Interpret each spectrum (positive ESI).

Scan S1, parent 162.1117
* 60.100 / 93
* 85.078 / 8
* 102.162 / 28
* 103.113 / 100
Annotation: Best ion formula, uncertain: C7H16NO3+. This scan alone may not settle the call. Some main peaks are unassigned, so the spectrum may be mixed. Retention time: 1.9 min.

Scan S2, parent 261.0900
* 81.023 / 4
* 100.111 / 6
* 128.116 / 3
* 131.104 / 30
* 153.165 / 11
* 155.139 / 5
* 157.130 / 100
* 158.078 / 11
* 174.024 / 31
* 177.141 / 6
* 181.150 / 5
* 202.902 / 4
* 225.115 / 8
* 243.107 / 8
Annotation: Best ion formula, uncertain: C8H18N2NaO4S+. This scan alone may not settle the call. Retention time: 1.9 min.

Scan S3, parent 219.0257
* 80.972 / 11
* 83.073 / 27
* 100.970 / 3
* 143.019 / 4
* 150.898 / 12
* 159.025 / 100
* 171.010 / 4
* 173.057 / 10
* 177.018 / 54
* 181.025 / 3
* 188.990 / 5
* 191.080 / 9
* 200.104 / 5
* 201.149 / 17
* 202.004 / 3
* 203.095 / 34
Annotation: Reads as inorganic or metal-containing ion. This scan alone may not settle the call. Retention time: 1.9 min.

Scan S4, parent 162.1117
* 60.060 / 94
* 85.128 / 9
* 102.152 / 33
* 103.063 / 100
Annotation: Best ion formula, uncertain: C7H16NO3+. This scan alone may not settle the call. Some main peaks are unassigned, so the spectrum may be mixed. Retention time: 1.9 min.

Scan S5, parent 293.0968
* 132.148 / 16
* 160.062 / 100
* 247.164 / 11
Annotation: [M+H]+ of C10H16N2O8, probably EDTA, O=C(O)CN(CCN(CC(=O)O)CC(=O)O)CC(=O)O. Likely class: Carboxylic acids and derivatives. This scan alone may not settle the call. Retention time: 2.0 min.
Peak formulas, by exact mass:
160.062 C6H10NO4+ from *CCN(CC(=O)O)CC(=O)O
Structure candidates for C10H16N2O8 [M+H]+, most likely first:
EDTA, O=C(O)CN(CCN(CC(=O)O)CC(=O)O)CC(=O)O (78%)
other (22%)

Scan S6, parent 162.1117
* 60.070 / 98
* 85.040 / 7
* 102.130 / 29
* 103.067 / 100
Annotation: Best ion formula, uncertain: C7H16NO3+. This scan alone may not settle the call. Some main peaks are unassigned, so the spectrum may be mixed. Retention time: 2.0 min.

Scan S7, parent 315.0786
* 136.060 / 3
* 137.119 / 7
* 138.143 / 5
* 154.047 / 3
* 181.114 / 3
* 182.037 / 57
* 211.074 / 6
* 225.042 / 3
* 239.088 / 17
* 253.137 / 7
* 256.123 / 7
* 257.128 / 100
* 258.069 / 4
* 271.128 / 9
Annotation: Best ion formula, uncertain: C10H16N2NaO8+. This scan alone may not settle the call. Some main peaks are unassigned, so the spectrum may be mixed. Retention time: 2.1 min.

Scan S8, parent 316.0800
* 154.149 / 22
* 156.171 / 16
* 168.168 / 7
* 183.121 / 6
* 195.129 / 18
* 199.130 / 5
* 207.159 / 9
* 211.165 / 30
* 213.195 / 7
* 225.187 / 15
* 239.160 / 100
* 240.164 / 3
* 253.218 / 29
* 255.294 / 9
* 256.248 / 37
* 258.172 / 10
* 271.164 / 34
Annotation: Best ion formula, uncertain: C10H16N2NaO8+. What was isolated is the M+1 isotope of that ion. Retention time: 2.3 min.

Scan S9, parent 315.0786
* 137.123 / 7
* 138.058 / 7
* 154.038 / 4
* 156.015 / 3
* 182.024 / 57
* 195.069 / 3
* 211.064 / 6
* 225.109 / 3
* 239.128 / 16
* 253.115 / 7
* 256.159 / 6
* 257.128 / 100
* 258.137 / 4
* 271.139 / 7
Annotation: Best ion formula, uncertain: C10H16N2NaO8+. This scan alone may not settle the call. Some main peaks are unassigned, so the spectrum may be mixed. Retention time: 2.6 min.

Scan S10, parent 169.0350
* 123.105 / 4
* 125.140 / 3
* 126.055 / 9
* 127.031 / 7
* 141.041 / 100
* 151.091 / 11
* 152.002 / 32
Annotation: [M+H]+ of C5H4N4O3, probably Uric acid, O=c1[nH]c(=O)c2[nH]c(O)nc2[nH]1. This scan alone may not settle the call. Retention time: 2.9 min.
Peak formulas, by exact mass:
141.041 C4H5N4O2+ (loss of CO)
Structure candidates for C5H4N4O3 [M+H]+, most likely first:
Uric acid, O=c1[nH]c(=O)c2[nH]c(O)nc2[nH]1 (72%)
other (28%)

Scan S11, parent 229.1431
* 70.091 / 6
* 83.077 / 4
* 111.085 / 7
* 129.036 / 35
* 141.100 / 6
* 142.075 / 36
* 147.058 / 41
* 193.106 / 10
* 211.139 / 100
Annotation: Best ion formula, uncertain: C12H21O4+. This scan alone may not settle the call. Some main peaks are unassigned, so the spectrum may be mixed. Retention time: 3.1 min.

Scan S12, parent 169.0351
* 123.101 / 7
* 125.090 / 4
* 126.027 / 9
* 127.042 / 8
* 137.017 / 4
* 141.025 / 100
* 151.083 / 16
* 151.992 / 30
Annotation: Best ion formula, uncertain: C5H5N4O3+. This scan alone may not settle the call. Some main peaks are unassigned, so the spectrum may be mixed. Retention time: 3.5 min.

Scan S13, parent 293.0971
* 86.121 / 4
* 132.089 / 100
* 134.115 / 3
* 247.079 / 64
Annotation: [M+H]+ of C10H16N2O8; a weak lead is EDTA, O=C(O)CN(CCN(CC(=O)O)CC(=O)O)CC(=O)O or something close to it. Another ion of the same compound would help confirm this. Retention time: 4.6 min.

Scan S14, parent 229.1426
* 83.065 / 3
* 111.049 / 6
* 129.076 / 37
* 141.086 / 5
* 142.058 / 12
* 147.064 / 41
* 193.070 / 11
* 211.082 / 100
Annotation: Best ion formula, uncertain: C12H21O4+. This scan alone may not settle the call. Some main peaks are unassigned, so the spectrum may be mixed. Retention time: 4.7 min.

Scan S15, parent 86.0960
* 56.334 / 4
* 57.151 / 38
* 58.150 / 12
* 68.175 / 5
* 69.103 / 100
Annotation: Best ion formula, uncertain: C5H12N+. This scan alone may not settle the call. Some main peaks are unassigned, so the spectrum may be mixed. Retention time: 4.7 min.

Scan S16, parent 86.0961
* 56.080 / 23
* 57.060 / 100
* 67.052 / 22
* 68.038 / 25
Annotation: Best ion formula, uncertain: C5H12N+. This scan alone may not settle the call. Some main peaks are unassigned, so the spectrum may be mixed. Retention time: 4.8 min.

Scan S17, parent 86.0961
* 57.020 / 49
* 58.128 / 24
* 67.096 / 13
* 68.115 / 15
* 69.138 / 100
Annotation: Best ion formula, uncertain: C5H12N+. This scan alone may not settle the call. Some main peaks are unassigned, so the spectrum may be mixed. Retention time: 4.8 min.

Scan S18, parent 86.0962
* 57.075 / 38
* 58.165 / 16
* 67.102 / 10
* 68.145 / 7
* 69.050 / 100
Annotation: Best ion formula, uncertain: C5H12N+. This scan alone may not settle the call. Some main peaks are unassigned, so the spectrum may be mixed. Retention time: 4.8 min.

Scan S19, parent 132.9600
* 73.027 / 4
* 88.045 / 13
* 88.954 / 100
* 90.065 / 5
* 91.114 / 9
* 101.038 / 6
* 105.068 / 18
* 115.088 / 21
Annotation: Reads as inorganic or metal-containing ion. This scan alone may not settle the call. Retention time: 5.2 min.

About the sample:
Source: Homo sapiens
Acquired on: LTQ Orbitrap Velos (Thermo Scientific)
Preparation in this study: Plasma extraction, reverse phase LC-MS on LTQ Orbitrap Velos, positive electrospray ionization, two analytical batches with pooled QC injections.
Sample metadata: material: maternal plasma
Title: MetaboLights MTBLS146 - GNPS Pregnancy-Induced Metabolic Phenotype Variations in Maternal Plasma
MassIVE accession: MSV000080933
